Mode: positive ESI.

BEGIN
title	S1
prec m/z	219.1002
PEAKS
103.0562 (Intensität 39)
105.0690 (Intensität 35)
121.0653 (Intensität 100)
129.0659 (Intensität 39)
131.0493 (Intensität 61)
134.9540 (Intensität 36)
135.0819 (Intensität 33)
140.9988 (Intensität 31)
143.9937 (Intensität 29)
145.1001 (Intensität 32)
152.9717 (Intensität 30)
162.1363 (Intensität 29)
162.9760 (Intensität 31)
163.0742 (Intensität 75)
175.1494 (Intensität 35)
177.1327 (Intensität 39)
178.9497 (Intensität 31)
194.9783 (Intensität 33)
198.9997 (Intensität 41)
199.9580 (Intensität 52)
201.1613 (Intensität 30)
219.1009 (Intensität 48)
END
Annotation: Ion formula probably C11H16NaO3+. Another ion of the same compound would help confirm this. Some main peaks are unassigned, so the spectrum may be mixed. It comes off at 153 s.

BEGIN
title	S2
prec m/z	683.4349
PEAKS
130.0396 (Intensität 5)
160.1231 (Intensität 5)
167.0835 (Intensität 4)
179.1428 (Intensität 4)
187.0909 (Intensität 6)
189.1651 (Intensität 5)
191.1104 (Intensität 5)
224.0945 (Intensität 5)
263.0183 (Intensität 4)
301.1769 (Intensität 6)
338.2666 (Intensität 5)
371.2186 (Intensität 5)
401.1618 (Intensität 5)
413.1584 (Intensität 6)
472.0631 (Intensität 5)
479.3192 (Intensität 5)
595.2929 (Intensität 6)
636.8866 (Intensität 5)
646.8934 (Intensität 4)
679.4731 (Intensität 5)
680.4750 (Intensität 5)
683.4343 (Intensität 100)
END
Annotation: Ion formula probably C35H64NaO11+. Another ion of the same compound would help confirm this. It comes off at 368 s.

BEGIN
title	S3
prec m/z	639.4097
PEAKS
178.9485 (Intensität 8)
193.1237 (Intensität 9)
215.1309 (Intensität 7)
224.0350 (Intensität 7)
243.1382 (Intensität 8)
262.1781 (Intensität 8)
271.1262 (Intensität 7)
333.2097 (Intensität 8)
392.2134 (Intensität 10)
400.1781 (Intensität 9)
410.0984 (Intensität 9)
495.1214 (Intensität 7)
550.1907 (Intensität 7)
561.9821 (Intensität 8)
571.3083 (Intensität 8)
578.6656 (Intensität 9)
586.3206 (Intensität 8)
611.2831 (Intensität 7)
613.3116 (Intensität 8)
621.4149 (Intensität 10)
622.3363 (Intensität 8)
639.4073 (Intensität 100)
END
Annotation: Ion formula probably C33H60NaO10+. Another ion of the same compound would help confirm this. It comes off at 369 s.

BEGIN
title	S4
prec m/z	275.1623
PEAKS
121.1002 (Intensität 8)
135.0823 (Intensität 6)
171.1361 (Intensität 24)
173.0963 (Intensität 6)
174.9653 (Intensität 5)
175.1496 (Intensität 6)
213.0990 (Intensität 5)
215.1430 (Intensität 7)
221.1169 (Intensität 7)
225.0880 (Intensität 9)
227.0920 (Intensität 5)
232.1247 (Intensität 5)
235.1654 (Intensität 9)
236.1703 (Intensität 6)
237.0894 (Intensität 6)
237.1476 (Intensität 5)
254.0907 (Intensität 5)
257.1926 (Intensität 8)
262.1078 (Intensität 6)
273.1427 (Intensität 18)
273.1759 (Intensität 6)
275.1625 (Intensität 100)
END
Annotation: Ion formula probably C17H23O3+. A better scan would help confirm this. It comes off at 208 s.

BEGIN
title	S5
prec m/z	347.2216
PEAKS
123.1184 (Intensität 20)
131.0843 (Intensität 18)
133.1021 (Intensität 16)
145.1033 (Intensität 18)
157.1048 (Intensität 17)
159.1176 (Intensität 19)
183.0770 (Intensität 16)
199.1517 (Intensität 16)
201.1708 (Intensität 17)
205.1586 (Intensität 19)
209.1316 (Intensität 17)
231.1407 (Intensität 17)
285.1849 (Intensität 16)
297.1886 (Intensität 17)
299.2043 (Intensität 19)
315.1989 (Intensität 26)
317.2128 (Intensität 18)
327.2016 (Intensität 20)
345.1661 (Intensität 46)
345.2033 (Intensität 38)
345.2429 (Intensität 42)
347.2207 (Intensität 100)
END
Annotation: Ion formula probably C21H31O4+. It comes off at 196 s.

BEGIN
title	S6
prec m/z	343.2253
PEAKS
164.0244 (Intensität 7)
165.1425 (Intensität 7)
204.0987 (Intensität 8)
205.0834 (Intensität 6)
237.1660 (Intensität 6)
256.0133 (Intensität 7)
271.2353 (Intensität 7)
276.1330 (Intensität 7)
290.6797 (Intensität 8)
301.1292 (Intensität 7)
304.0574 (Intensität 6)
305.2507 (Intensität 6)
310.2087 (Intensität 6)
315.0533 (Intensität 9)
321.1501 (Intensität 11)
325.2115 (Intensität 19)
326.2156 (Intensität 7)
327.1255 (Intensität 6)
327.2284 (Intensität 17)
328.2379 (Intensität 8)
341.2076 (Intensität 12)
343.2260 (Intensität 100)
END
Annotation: Ion formula probably C22H31O3+. A better scan would help confirm this. It comes off at 336 s.

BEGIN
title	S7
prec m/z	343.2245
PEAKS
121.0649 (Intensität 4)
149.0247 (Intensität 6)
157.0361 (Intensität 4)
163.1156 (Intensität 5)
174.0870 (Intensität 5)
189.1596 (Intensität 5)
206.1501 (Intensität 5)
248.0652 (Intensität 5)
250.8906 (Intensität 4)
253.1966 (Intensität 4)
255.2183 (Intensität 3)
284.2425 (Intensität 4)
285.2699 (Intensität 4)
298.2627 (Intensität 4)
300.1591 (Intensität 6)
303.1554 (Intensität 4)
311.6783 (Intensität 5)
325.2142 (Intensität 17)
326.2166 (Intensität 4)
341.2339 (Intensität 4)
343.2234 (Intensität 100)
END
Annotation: Ion formula probably C22H31O3+. A better scan would help confirm this. It comes off at 347 s.

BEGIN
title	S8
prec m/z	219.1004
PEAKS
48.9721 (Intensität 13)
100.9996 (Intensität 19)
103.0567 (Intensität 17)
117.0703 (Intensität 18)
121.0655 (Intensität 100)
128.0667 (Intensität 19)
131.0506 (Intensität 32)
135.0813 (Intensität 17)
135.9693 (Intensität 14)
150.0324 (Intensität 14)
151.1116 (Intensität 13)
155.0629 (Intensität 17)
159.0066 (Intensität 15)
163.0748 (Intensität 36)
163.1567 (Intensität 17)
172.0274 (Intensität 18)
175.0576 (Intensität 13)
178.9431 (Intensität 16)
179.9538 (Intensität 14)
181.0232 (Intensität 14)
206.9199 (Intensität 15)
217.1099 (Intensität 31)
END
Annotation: Ion formula probably C11H16NaO3+. Another ion of the same compound would help confirm this. Some main peaks are unassigned, so the spectrum may be mixed. It comes off at 153 s.

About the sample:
Sample origin: Cyanobacteria
Acquired on: maXis
Preparation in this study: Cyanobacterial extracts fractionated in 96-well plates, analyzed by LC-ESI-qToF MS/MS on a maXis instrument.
Method: LC-ESI-qToF MS/MS, maXis
Title: Cyanobacteria
Repository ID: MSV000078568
